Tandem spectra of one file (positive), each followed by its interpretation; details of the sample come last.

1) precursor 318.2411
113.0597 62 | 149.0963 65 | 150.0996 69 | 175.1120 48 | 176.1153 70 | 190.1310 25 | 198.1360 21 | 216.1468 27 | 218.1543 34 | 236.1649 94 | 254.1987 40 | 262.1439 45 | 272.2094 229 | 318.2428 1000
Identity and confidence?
By mass alone: 149.0963 C10H13O+, 113.0597 C6H9O2+. No formula scored well. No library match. Retention 10.3 min.

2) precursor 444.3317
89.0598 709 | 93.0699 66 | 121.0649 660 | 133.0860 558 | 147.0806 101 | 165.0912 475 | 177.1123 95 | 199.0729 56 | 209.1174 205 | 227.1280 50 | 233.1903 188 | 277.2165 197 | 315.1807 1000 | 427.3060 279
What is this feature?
[M+NH4]+ of C24H42O6, probably CC(C)(C)CC(C)(C)c1ccc(OCCOCCOCCOCCOCCO)cc1. Confidence 0.76. Retention 10.5 min.
Ranked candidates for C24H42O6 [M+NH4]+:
- CC(C)(C)CC(C)(C)c1ccc(OCCOCCOCCOCCOCCO)cc1 0.76
- not listed 0.24
Fragment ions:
- 93.0699: C7H9+
- 121.0649: C8H9O+
- 147.0806: C10H11O+
- 165.0912: C10H13O2+
- 209.1174: C12H17O3+
- 227.1280: C12H19O4+
- 233.1903: C16H25O+ from *CCOc1ccc(C(C)(C)CC(C)(C)C)cc1
- 315.1807: C16H27O6+ from *c1ccc(OCCOCCOCCOCCOCCO)cc1
- 427.3060: C24H43O6+ (NH3 lost)

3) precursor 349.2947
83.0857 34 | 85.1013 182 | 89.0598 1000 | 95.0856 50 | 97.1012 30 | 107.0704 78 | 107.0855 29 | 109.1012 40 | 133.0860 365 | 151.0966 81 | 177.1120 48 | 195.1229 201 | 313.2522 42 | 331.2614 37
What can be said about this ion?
[M+H]+ of C19H40O5; a weak lead is 2-[2-[2-(2-undecoxyethoxy)ethoxy]ethoxy]ethanol, CCCCCCCCCCCOCCOCCOCCOCCO or something close to it. Likely class: Organooxygen compounds. Confidence 0.55. Retention 10.7 min.
Ranked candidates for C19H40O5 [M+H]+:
- 2-[2-[2-(2-undecoxyethoxy)ethoxy]ethoxy]ethanol, CCCCCCCCCCCOCCOCCOCCOCCO 0.55
- 2-[2-[2-[2-(3-methyldecoxy)ethoxy]ethoxy]ethoxy]ethanol, CCCCCCCC(C)CCOCCOCCOCCOCCO 0.05
- not listed 0.40
Fragment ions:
- 85.1013: C6H13+
- 95.0856: C7H11+
- 107.0704: C4H11O3+
- 109.1012: C8H13+
- 151.0966: C6H15O4+ (C13H26O lost)
- 195.1229: C8H19O5+ (C11H22 lost)

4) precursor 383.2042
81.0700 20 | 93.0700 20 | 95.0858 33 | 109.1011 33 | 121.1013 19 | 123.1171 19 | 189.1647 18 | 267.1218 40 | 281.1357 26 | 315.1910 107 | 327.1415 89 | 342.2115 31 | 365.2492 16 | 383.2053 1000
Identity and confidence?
Tentative composition C18H32NaO7+. Likely class: Carboxylic acids and derivatives. Confidence 0.65. Retention 10.6 min.
Fragment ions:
- 81.0700: C6H9+
- 93.0700: C7H9+
- 95.0858: C7H11+
- 109.1011: C8H13+
- 121.1013: C9H13+
- 123.1171: C9H15+
- 189.1647: C14H21+ (C4H11NaO7 lost)
- 281.1357: C13H22NaO5+ (C5H10O2 lost)
- 327.1415: C14H24NaO7+ (C4H8 lost)
- 383.2053: precursor

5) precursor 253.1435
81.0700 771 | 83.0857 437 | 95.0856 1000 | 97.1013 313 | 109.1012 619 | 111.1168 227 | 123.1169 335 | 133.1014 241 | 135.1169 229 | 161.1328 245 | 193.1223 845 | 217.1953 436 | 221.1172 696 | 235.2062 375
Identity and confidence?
Likely formula C14H20O4 ([M+H]+, ion C14H21O4+). Confidence 0.78. Retention 10.6 min.
Fragment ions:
- 81.0700: C6H9+ (C8H12O4 lost)
- 83.0857: C6H11+ (C8H10O4 lost)
- 95.0856: C7H11+ (C7H10O4 lost)
- 97.1013: C7H13+ (C7H8O4 lost)
- 109.1012: C8H13+ (C6H8O4 lost)
- 111.1168: C8H15+ (C6H6O4 lost)
- 123.1169: C9H15+ (C5H6O4 lost)
- 133.1014: C10H13+ (C4H8O4 lost)
- 135.1169: C10H15+ (C4H6O4 lost)
- 161.1328: C12H17+ (C2H4O4 lost)
- 193.1223: C12H17O2+ (C2H4O2 lost)
- 221.1172: C13H17O3+ (CH4O lost)

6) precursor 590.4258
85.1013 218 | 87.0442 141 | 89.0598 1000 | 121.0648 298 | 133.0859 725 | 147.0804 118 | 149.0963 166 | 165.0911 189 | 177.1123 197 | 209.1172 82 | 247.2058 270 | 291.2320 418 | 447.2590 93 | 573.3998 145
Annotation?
[M+NH4]+ of C31H56O9; a weak lead is CCCCCCCCCc1ccc(OCCOCCOCCOCCOCCOCCOCCOCCO)cc1 or something close to it. Likely class: Phenol ethers. Confidence 0.52. Retention 10.7 min.
Ranked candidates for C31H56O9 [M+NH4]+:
- CCCCCCCCCc1ccc(OCCOCCOCCOCCOCCOCCOCCOCCO)cc1 0.30
- CCCCCCC(C)(C)c1ccc(OCCOCCOCCOCCOCCOCCOCCOCCO)cc1 0.20
- not listed 0.50
Fragment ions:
- 85.1013: C6H13+
- 87.0442: C4H7O2+
- 121.0648: C8H9O+
- 147.0804: C10H11O+
- 149.0963: C10H13O+
- 165.0911: C10H13O2+
- 209.1172: C12H17O3+
- 247.2058: C17H27O+
- 291.2320: C19H31O2+
- 447.2590: C22H39O9+ (C9H21N lost)
- 573.3998: C31H57O9+ (NH3 lost)

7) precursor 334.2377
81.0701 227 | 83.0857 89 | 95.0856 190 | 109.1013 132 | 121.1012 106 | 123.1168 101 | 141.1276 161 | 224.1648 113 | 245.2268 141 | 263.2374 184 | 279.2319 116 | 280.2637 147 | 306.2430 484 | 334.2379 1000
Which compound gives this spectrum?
Tentative composition C20H32NO3+. Confidence 0.82. Retention 10.5 min.
Fragment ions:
- 81.0701: C6H9+
- 83.0857: C6H11+
- 95.0856: C7H11+
- 109.1013: C8H13+
- 121.1012: C9H13+
- 123.1168: C9H15+
- 141.1276: C9H17O+ (C11H15NO2 lost)
- 224.1648: C13H22NO2+ (C7H10O lost)
- 245.2268: C18H29+ (C2H3NO3 lost)
- 263.2374: C18H31O+ (C2HNO2 lost)
- 279.2319: C18H31O2+ (C2HNO lost)
- 306.2430: C19H32NO2+ (CO lost)
- 334.2379: precursor

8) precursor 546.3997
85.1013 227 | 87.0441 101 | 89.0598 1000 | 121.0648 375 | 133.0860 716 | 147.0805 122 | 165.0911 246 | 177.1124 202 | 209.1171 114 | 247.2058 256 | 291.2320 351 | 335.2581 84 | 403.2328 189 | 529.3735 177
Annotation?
[M+NH4]+ of C29H52O8; a weak lead is CCCCCCCCCc1ccc(OCCOCCOCCOCCOCCOCCOCCO)cc1 or something close to it. Confidence 0.52. Retention 10.7 min.
Ranked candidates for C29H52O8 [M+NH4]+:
- CCCCCCCCCc1ccc(OCCOCCOCCOCCOCCOCCOCCO)cc1 0.22
- CCCCCCC(C)(C)c1ccc(OCCOCCOCCOCCOCCOCCOCCO)cc1 0.18
- not listed 0.60
Fragment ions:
- 85.1013: C6H13+
- 87.0441: C4H7O2+
- 121.0648: C8H9O+
- 147.0805: C10H11O+
- 165.0911: C10H13O2+
- 209.1171: C12H17O3+
- 247.2058: C17H27O+
- 291.2320: C19H31O2+
- 403.2328: C20H35O8+ (C9H21N lost)
- 529.3735: C29H53O8+ (NH3 lost)

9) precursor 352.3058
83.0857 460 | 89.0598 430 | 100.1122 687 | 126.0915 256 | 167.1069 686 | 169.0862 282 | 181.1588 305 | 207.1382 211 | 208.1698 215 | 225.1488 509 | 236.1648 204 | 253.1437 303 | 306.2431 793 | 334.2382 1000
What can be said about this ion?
The ion is C18H42NO5+. Retention 10.4 min.

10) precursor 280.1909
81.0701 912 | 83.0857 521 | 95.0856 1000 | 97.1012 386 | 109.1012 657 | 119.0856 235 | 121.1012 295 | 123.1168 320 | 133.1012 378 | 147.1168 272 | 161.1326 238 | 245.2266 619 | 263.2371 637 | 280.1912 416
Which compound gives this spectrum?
Tentative composition C16H26NO3+. Confidence 0.61. Retention 10.2 min.
Fragment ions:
- 81.0701: C6H9+ (C10H17NO3 lost)
- 83.0857: C6H11+ (C10H15NO3 lost)
- 95.0856: C7H11+ (C9H15NO3 lost)
- 97.1012: C7H13+ (C9H13NO3 lost)
- 109.1012: C8H13+ (C8H13NO3 lost)
- 119.0856: C9H11+ (C7H15NO3 lost)
- 121.1012: C9H13+ (C7H13NO3 lost)
- 123.1168: C9H15+ (C7H11NO3 lost)
- 133.1012: C10H13+ (C6H13NO3 lost)
- 147.1168: C11H15+ (C5H11NO3 lost)
- 161.1326: C12H17+ (C4H9NO3 lost)
- 280.1912: precursor

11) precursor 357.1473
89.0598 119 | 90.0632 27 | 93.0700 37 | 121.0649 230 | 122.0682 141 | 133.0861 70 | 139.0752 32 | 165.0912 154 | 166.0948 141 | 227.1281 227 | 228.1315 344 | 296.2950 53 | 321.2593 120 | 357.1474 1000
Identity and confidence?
By mass alone: 165.0912 C10H13O2+, 133.0861 C6H13O3+, 121.0649 C8H9O+, 93.0700 C7H9+, 89.0598 C4H9O2+. No formula scored well. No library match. Retention 10.4 min.

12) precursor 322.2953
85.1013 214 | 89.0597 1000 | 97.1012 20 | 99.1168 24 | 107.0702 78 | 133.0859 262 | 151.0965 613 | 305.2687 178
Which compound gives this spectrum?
[M+NH4]+ of C17H36O4; a weak lead is 2-[2-(2-undecoxyethoxy)ethoxy]ethanol, CCCCCCCCCCCOCCOCCOCCO or something close to it. Likely class: Organooxygen compounds. Confidence 0.69. Retention 10.7 min.
Ranked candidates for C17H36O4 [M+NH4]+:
- 2-[2-(2-undecoxyethoxy)ethoxy]ethanol, CCCCCCCCCCCOCCOCCOCCO 0.69
- 2-[2-[2-(9-methyldecoxy)ethoxy]ethoxy]ethanol, CC(C)CCCCCCCCOCCOCCOCCO 0.07
- not listed 0.24
Fragment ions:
- 85.1013: C6H13+
- 107.0702: C4H11O3+
- 151.0965: C6H15O4+ (C11H25N lost)
- 305.2687: C17H37O4+ (NH3 lost)

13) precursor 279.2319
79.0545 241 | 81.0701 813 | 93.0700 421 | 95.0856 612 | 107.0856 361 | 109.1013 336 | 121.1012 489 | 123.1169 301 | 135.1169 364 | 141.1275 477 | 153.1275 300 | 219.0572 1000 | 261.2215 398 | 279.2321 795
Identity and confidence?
The ion is C18H31O2+. Confidence 1.00. Retention 10.3 min.
Fragment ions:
- 79.0545: C6H7+
- 81.0701: C6H9+ (C12H22O2 lost)
- 93.0700: C7H9+ (C11H22O2 lost)
- 95.0856: C7H11+ (C11H20O2 lost)
- 107.0856: C8H11+ (C10H20O2 lost)
- 109.1013: C8H13+ (C10H18O2 lost)
- 121.1012: C9H13+ (C9H18O2 lost)
- 123.1169: C9H15+ (C9H16O2 lost)
- 135.1169: C10H15+ (C8H16O2 lost)
- 141.1275: C9H17O+ (C9H14O lost)
- 153.1275: C10H17O+ (C8H14O lost)
- 261.2215: C18H29O+ (H2O lost)
- 279.2321: precursor

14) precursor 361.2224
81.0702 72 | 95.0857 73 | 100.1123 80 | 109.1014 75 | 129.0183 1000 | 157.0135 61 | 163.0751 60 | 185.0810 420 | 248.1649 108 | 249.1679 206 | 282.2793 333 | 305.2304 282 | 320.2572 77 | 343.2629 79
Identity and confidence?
[M+H]+ of C18H32O7; probably Tributyl citrate, CCCCOC(=O)CC(O)(CC(=O)OCCCC)C(=O)OCCCC or a near isomer. Confidence 0.81. Retention 10.6 min.
Ranked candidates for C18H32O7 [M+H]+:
- Tributyl citrate, CCCCOC(=O)CC(O)(CC(=O)OCCCC)C(=O)OCCCC 0.29
- dibutyl 2-(1-butylperoxyethenyl)-2-hydroxybutanedioate, C=C(OOCCCC)C(O)(CC(=O)OCCCC)C(=O)OCCCC 0.07
- tris(2-methylpropyl) 2-hydroxypropane-1,2,3-tricarboxylate, CC(C)COC(=O)CC(O)(CC(=O)OCC(C)C)C(=O)OCC(C)C 0.06
- not listed 0.58
Fragment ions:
- 81.0702: C6H9+
- 95.0857: C7H11+
- 109.1014: C8H13+
- 129.0183: C5H5O4+
- 157.0135: C6H5O5+
- 163.0751: C10H11O2+ (C8H22O5 lost)
- 185.0810: C9H13O4+ (C9H20O3 lost)

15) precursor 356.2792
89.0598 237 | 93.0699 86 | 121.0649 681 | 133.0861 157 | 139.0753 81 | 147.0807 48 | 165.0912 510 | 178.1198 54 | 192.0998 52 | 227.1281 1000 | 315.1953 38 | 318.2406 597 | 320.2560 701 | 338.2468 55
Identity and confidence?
Tentatively CC(C)(C)CC(C)(C)c1ccc(OCCOCCOCCO)cc1 (C20H34O4, [M+NH4]+). Confidence 0.69. Retention 10.5 min.
Ranked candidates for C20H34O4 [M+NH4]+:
- CC(C)(C)CC(C)(C)c1ccc(OCCOCCOCCO)cc1 0.69
- CCCCCC(C)(C)c1ccc(OCCOCCOCCO)cc1 0.03
- not listed 0.28
Fragment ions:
- 93.0699: C7H9+
- 121.0649: C8H9O+
- 139.0753: C8H11O2+
- 147.0807: C10H11O+
- 165.0912: C10H13O2+ (C10H25NO2 lost)
- 227.1281: C12H19O4+ (C8H19N lost)

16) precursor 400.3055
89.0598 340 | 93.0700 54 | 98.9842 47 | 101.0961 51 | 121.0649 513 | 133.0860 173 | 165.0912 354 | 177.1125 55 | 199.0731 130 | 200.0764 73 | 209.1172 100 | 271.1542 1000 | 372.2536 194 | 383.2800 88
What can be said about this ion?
[M+NH4]+ of C22H38O5, probably Triton X-45(n=4), CC(C)(C)CC(C)(C)c1ccc(OCCOCCOCCOCCO)cc1. Confidence 0.77. Retention 10.5 min.
Ranked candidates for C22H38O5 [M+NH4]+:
- Triton X-45(n=4), CC(C)(C)CC(C)(C)c1ccc(OCCOCCOCCOCCO)cc1 0.77
- not listed 0.23
Fragment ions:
- 93.0700: C7H9+
- 101.0961: C6H13O+
- 121.0649: C8H9O+
- 165.0912: C10H13O2+
- 209.1172: C12H17O3+ (C10H25NO2 lost)
- 271.1542: C14H23O5+ from *c1ccc(OCCOCCOCCOCCO)cc1
- 383.2800: C22H39O5+ (NH3 lost)

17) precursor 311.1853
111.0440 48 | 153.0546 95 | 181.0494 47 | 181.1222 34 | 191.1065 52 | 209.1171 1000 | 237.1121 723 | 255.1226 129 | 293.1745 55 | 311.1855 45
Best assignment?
Tentative composition C17H27O5+. Confidence 0.83. Retention 10.7 min.
Fragment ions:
- 111.0440: C6H7O2+
- 153.0546: C8H9O3+ (C9H18O2 lost)
- 181.0494: C9H9O4+ (C8H18O lost)
- 191.1065: C12H15O2+ (C5H12O3 lost)
- 209.1171: C12H17O3+ (C5H10O2 lost)
- 237.1121: C13H17O4+ (C4H10O lost)
- 255.1226: C13H19O5+ (C4H8 lost)
- 293.1745: C17H25O4+ (H2O lost)
- 311.1855: precursor

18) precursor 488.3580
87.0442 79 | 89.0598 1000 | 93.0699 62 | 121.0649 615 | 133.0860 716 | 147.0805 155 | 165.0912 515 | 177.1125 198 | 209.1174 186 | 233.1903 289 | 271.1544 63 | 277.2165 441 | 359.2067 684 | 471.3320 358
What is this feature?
[M+NH4]+ of C26H46O7, probably CC(C)(C)CC(C)(C)c1ccc(OCCOCCOCCOCCOCCOCCO)cc1. Likely class: Benzene and substituted derivatives. Confidence 0.78. Retention 10.4 min.
Ranked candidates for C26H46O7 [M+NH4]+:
- CC(C)(C)CC(C)(C)c1ccc(OCCOCCOCCOCCOCCOCCO)cc1 0.78
- not listed 0.22
Fragment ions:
- 87.0442: C4H7O2+
- 93.0699: C7H9+
- 121.0649: C8H9O+
- 147.0805: C10H11O+
- 165.0912: C10H13O2+
- 209.1174: C12H17O3+
- 233.1903: C16H25O+ from *CCOc1ccc(C(C)(C)CC(C)(C)C)cc1
- 271.1544: C14H23O5+
- 359.2067: C18H31O7+ from *c1ccc(OCCOCCOCCOCCOCCOCCO)cc1
- 471.3320: C26H47O7+ (NH3 lost)

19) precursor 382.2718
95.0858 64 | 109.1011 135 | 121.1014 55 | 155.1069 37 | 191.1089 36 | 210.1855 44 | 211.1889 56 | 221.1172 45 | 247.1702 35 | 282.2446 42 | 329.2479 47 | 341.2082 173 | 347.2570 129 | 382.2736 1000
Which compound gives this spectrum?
The ion is C23H37NNaO2+. Likely class: Benzene and substituted derivatives. This ion alone may not settle the call. Confidence 0.98. Retention 10.6 min.
Fragment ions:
- 95.0858: C7H11+
- 109.1011: C8H13+
- 121.1014: C9H13+
- 155.1069: C9H15O2+
- 210.1855: C13H24NO+ (C10H13NaO lost)
- 247.1702: C16H23O2+ (C7H14NNa lost)
- 329.2479: C22H33O2+ (CH4NNa lost)
- 382.2736: precursor

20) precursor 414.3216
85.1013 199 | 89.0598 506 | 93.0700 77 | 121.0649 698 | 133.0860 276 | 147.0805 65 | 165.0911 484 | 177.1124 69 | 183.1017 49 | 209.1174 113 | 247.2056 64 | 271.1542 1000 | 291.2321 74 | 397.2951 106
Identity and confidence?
Likely formula C23H40O5 ([M+NH4]+, ion C23H44NO5+). Confidence 1.00. Retention 10.8 min.
Ranked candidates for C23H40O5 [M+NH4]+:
- CCCCCCC(C)(C)c1ccc(OCCOCCOCCOCCO)cc1 0.30
- not listed 0.70
Fragment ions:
- 85.1013: C6H13+
- 93.0700: C7H9+
- 121.0649: C8H9O+
- 147.0805: C10H11O+
- 165.0911: C10H13O2+
- 183.1017: C10H15O3+
- 209.1174: C12H17O3+
- 271.1542: C14H23O5+ (C9H21N lost)
- 397.2951: C23H41O5+ (NH3 lost)

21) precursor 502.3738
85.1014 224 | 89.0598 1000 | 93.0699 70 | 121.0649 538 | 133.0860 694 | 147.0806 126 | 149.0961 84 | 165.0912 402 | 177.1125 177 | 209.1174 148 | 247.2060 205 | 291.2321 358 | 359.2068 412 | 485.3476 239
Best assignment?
[M+NH4]+ of C27H48O7; a weak lead is CCCCCCCCCc1ccc(OCCOCCOCCOCCOCCOCCO)cc1 or something close to it. Confidence 0.51. Retention 10.7 min.
Ranked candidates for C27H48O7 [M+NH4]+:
- CCCCCCC(C)(C)c1ccc(OCCOCCOCCOCCOCCOCCO)cc1 0.21
- CCCCCCCCCc1ccc(OCCOCCOCCOCCOCCOCCO)cc1 0.14
- not listed 0.65
Fragment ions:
- 85.1014: C6H13+
- 93.0699: C7H9+
- 121.0649: C8H9O+
- 147.0806: C10H11O+
- 149.0961: C10H13O+
- 165.0912: C10H13O2+
- 209.1174: C12H17O3+
- 247.2060: C17H27O+
- 359.2068: C18H31O7+ (C9H21N lost)
- 485.3476: C27H49O7+ (NH3 lost)

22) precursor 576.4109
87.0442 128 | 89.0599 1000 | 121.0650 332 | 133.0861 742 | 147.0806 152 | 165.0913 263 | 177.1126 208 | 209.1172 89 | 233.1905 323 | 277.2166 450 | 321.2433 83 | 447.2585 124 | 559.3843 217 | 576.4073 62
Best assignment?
Tentatively Anapoe-X-114, CC(C)(C)CC(C)(C)c1ccc(OCCOCCOCCOCCOCCOCCOCCOCCO)cc1 (C30H54O9, [M+NH4]+). Confidence 0.53. Retention 10.4 min.
Ranked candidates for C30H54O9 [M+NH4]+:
- Anapoe-X-114, CC(C)(C)CC(C)(C)c1ccc(OCCOCCOCCOCCOCCOCCOCCOCCO)cc1 0.53
- CCCCCCCCc1ccc(OCCOCCOCCOCCOCCOCCOCCOCCO)cc1 0.11
- not listed 0.36
Fragment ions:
- 87.0442: C4H7O2+
- 89.0599: C4H9O2+
- 121.0650: C8H9O+
- 133.0861: C6H13O3+
- 147.0806: C10H11O+
- 165.0913: C10H13O2+
- 177.1126: C8H17O4+
- 209.1172: C12H17O3+
- 233.1905: C16H25O+
- 277.2166: C18H29O2+
- 447.2585: C22H39O9+ (C8H19N lost)
- 559.3843: C30H55O9+ (NH3 lost)
- 576.4073: precursor

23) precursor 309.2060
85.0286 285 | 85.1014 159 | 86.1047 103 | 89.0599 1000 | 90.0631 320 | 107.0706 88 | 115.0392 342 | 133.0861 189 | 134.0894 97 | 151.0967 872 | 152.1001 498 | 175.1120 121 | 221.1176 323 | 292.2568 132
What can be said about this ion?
Likely formula C18H28O4 ([M+H]+, ion C18H29O4+). Confidence 0.82. Retention 10.4 min.
Fragment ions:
- 85.0286: C4H5O2+
- 85.1014: C6H13+
- 107.0706: C4H11O3+
- 115.0392: C5H7O3+ (C13H22O lost)
- 151.0967: C6H15O4+ (C12H14 lost)
- 175.1120: C12H15O+ (C6H14O3 lost)
- 221.1176: C13H17O3+ (C5H12O lost)

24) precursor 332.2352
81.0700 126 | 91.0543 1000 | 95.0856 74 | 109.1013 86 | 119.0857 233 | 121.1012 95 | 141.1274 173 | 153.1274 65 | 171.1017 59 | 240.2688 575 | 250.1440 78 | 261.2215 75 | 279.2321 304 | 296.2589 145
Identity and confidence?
Losses from the precursor: HCl to 296.2589. By mass alone: 153.1274 C10H17O+, 141.1274 C9H17O+, 121.1012 C9H13+, 119.0857 C9H11+, 109.1013 C8H13+, 95.0856 C7H11+, 91.0543 C7H7+, 81.0700 C6H9+. No formula scored well. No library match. Retention 10.5 min.

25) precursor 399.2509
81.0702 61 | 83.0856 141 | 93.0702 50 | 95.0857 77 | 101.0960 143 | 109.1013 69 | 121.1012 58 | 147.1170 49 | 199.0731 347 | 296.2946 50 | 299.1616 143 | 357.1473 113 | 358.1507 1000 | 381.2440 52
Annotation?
The ion is C18H40O7P+. Retention 10.6 min.

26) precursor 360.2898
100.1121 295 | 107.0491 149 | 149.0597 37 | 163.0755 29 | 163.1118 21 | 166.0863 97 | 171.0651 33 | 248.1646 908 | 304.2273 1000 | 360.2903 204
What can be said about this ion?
[M+H]+ of C23H37NO2, probably CC(C)(C)c1cc(CCC(=O)NC2CCCCC2)cc(C(C)(C)C)c1O. Confidence 0.74. Retention 10.6 min.
Ranked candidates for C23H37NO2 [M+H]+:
- CC(C)(C)c1cc(CCC(=O)NC2CCCCC2)cc(C(C)(C)C)c1O 0.74
- not listed 0.26
Fragment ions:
- 100.1121: C6H14N+ from *NC1CCCCC1
- 107.0491: C7H7O+ hydroxybenzyl
- 166.0863: C9H12NO2+ (C14H26 lost)
- 248.1646: C15H22NO2+ (C8H16 lost)
- 304.2273: C19H30NO2+ from *c1cc(CCC(=O)NC2CCCCC2)cc(C(C)(C)C)c1O
- 360.2903: precursor

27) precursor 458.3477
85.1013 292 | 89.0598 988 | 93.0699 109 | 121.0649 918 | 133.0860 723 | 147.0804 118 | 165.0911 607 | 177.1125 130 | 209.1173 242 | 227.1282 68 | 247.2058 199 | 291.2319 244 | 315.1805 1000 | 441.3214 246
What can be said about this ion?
[M+NH4]+ of C25H44O6; a weak lead is CCCCCCCCCc1ccc(OCCOCCOCCOCCOCCO)cc1 or something close to it. Confidence 0.51. Retention 10.7 min.
Ranked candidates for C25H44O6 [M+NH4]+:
- CCCCCCC(C)(C)c1ccc(OCCOCCOCCOCCOCCO)cc1 0.28
- CCCCCCCCCc1ccc(OCCOCCOCCOCCOCCO)cc1 0.14
- not listed 0.58
Fragment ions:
- 85.1013: C6H13+
- 93.0699: C7H9+
- 121.0649: C8H9O+
- 147.0804: C10H11O+
- 165.0911: C10H13O2+
- 209.1173: C12H17O3+
- 227.1282: C12H19O4+
- 247.2058: C17H27O+
- 315.1805: C16H27O6+ (C9H21N lost)
- 441.3214: C25H45O6+ (NH3 lost)

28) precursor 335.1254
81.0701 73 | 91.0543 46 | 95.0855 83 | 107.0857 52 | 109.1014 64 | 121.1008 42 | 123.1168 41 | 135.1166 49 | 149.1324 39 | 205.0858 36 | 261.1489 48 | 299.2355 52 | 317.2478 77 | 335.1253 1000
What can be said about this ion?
[M+Na]+ of C19H20O4; probably Benzyl butyl phthalate, CCCCOC(=O)c1ccccc1C(=O)OCc1ccccc1 or a near isomer. This ion alone may not settle the call. Confidence 0.87. Retention 10.5 min.
Fragment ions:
- 81.0701: C6H9+
- 91.0543: C7H7+
- 95.0855: C7H11+
- 107.0857: C8H11+
- 109.1014: C8H13+
- 121.1008: C9H13+
- 123.1168: C9H15+
- 135.1166: C10H15+
- 149.1324: C11H17+ (C8H3NaO4 lost)
- 205.0858: C12H13O3+ (C7H7NaO lost)
- 335.1253: precursor

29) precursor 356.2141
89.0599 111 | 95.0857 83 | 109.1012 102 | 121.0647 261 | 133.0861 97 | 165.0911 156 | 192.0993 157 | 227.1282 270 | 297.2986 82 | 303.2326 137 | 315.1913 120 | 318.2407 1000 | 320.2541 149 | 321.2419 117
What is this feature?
By mass alone: 133.0861 C6H13O3+, 121.0647 C8H9O+, 109.1012 C8H13+, 95.0857 C7H11+, 89.0599 C4H9O2+. No formula scored well. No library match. Retention 10.5 min.

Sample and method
Source given for the study: environmental samples
Acquired on: Q Exactive
Study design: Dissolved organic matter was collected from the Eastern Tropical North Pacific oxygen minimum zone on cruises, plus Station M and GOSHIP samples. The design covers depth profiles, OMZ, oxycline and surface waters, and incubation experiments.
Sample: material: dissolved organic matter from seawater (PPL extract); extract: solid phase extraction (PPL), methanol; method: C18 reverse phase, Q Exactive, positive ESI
Dataset: Lab ETNP 2017 and 2018
